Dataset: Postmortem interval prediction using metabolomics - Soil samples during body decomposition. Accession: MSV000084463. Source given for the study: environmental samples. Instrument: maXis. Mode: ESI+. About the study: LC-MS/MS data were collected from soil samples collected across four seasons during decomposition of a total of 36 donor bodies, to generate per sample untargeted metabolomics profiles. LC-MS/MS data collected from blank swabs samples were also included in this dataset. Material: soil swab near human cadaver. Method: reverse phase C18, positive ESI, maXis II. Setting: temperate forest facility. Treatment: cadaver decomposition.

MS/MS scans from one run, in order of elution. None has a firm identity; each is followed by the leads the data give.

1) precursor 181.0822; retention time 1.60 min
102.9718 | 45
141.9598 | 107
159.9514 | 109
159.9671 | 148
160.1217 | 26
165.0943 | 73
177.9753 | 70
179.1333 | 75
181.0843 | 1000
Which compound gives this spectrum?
Ion formula probably C8H14NaO3+. Another ion of the same compound would help confirm this.

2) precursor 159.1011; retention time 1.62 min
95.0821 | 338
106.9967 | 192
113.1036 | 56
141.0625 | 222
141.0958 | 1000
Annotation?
Likely formula C8H14O3 ([M+H]+, ion C8H15O3+). Some main peaks are unassigned, so the spectrum may be mixed.

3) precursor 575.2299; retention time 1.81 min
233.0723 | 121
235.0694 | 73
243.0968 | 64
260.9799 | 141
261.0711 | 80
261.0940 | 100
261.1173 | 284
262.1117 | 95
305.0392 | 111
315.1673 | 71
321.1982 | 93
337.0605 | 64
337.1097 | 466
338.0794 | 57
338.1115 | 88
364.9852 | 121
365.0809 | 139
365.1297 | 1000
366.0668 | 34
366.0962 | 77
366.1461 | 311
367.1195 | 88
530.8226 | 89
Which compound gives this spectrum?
Ion formula probably C31H36NaO9+. This scan alone may not settle the call. Some main peaks are unassigned, so the spectrum may be mixed.

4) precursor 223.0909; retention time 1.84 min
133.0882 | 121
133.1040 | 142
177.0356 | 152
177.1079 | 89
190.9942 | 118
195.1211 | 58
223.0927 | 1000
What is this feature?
Ion formula probably C10H16NaO4+. This scan alone may not settle the call.

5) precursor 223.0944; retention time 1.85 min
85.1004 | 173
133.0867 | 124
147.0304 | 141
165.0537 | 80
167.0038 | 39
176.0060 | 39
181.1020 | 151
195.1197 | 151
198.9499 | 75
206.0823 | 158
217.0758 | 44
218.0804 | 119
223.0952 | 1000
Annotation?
Ion formula probably C10H16NaO4+. This scan alone may not settle the call.

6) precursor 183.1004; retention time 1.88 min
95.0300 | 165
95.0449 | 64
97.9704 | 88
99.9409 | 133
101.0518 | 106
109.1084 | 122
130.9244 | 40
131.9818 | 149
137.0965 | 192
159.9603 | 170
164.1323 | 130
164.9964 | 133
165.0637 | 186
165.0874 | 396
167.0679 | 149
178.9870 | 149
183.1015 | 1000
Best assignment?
Precursor loses CH2O2 to 137.0965. The ion is C10H15O3+. This scan alone may not settle the call.

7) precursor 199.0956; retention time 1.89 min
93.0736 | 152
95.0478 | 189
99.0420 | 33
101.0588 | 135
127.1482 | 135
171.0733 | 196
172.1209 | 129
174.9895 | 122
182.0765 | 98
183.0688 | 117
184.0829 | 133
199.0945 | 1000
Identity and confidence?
Ion formula probably C10H15O4+. This scan alone may not settle the call.

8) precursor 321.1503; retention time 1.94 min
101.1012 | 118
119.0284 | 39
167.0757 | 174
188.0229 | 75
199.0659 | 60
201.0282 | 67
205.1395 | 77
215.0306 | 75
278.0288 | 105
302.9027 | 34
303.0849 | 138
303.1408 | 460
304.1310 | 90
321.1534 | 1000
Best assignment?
Precursor loses H2O to 303.1408.

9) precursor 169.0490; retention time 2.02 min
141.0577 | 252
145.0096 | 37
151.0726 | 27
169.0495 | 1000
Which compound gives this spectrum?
Ion formula probably C8H9O4+.

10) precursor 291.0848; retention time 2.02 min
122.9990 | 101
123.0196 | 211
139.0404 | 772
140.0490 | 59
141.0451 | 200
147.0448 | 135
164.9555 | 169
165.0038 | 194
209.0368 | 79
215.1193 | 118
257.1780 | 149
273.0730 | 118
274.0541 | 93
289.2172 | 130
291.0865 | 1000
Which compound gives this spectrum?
Precursor loses H2O to 273.0730. The ion is C15H15O6+. This scan alone may not settle the call.

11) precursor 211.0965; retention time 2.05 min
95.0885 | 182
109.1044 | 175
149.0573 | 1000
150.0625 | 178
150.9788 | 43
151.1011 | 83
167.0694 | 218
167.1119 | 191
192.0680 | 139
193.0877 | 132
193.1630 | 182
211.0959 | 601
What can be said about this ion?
Precursor loses H2O to 193.0877. Fragment formulas: 193.0877 C11H13O3+, 167.0694 C9H11O3+. Ion formula probably C11H15O4+. Some main peaks are unassigned, so the spectrum may be mixed.

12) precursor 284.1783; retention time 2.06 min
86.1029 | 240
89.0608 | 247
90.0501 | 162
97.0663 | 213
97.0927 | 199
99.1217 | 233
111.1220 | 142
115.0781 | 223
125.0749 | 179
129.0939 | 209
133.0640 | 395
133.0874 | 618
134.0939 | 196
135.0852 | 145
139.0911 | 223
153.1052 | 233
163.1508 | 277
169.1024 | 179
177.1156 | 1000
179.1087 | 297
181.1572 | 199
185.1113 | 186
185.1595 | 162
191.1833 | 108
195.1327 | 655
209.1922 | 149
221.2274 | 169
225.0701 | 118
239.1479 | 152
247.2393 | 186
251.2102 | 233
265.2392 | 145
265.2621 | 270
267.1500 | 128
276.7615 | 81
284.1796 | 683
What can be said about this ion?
Ion formula probably C12H27O7+. The selected precursor is its M+1 isotope peak.

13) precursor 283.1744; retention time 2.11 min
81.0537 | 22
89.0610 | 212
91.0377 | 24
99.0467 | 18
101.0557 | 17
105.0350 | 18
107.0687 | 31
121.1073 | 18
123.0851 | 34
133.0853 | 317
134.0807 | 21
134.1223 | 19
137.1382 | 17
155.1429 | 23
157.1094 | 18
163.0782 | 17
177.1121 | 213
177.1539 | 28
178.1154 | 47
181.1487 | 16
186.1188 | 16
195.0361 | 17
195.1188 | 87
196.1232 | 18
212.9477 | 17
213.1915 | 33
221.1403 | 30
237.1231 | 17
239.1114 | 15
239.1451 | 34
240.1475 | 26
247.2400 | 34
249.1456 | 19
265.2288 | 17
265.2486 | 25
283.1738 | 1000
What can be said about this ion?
Tentatively Hexaethylene glycol, OCCOCCOCCOCCOCCOCCO (C12H26O7, [M+H]+). This scan alone may not settle the call. Estimated probability 0.53.
Chance of each structure for C12H26O7 [M+H]+: Hexaethylene glycol, OCCOCCOCCOCCOCCOCCO (53%); something else (47%)

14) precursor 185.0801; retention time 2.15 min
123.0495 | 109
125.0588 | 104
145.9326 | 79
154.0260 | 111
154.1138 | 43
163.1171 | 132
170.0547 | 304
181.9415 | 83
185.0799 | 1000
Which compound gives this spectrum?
Precursor loses C2H4O2 to 125.0588. The ion is C9H13O4+. This scan alone may not settle the call.

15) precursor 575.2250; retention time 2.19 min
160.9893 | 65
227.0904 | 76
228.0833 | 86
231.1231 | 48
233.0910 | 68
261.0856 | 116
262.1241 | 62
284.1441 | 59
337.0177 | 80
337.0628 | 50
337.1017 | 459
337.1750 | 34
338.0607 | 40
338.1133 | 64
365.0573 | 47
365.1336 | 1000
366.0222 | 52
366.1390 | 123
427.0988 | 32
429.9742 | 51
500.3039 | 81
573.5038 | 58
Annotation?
Likely formula C31H36O9 ([M+Na]+, ion C31H36NaO9+). This scan alone may not settle the call. Estimated probability 0.74.

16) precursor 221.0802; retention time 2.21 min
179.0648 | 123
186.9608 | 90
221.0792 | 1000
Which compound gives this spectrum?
Ion formula probably C10H14NaO4+. Another ion of the same compound would help confirm this.
